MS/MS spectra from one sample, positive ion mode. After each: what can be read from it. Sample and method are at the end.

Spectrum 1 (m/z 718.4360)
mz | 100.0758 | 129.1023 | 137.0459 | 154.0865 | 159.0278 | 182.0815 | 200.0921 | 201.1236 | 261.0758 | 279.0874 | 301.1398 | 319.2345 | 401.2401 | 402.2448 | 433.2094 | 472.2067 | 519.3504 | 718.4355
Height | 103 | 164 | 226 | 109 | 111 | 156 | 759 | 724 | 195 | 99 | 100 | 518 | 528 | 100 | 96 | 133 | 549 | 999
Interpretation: Main product ions: 201.1236 C9H17N2O3+, 200.0921 C9H14NO4+. Likely formula C32H59N7O11 ([M+H]+, ion C32H60N7O11+). Confidence 0.89. Retention 2.6 min.

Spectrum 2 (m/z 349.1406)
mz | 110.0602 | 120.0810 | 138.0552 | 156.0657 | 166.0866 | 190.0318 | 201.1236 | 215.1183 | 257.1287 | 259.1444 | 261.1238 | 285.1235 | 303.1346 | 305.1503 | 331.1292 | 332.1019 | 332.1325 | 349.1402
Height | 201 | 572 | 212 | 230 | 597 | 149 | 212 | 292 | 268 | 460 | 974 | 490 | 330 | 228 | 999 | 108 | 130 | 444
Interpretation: Losses from the precursor: H2O to 331.1292, CO2 to 305.1503, CH2O2 to 303.1346, CH2O2 + H2O to 285.1235. Fragments: 331.1292 C17H19N2O5+, 261.1238 C14H17N2O3+. Likely formula C17H20N2O6 ([M+H]+, ion C17H21N2O6+). Confidence 0.87. Retention 2.7 min.

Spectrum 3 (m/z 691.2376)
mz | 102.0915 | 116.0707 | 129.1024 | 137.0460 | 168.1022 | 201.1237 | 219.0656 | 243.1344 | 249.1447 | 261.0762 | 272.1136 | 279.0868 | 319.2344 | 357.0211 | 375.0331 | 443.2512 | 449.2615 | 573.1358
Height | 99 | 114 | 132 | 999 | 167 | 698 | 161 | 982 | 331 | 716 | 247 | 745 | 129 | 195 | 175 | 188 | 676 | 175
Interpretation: Small ions: 168.1022 C9H14NO2+, 137.0460 C5H5N4O+, 129.1024 C6H13N2O+, 116.0707 C5H10NO2+, 102.0915 C5H12NO+. Retention 2.6 min.

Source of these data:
Organism or sample type: Streptomyces sp. BK022
MS platform: Q Exactive
Strain: Streptomyces sp. BK022
Material: culture supernatant
Method: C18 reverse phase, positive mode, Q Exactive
Extract: methanol-water (1:1)
Medium: R2A
Data set: Populus trees 153 microbial isolates
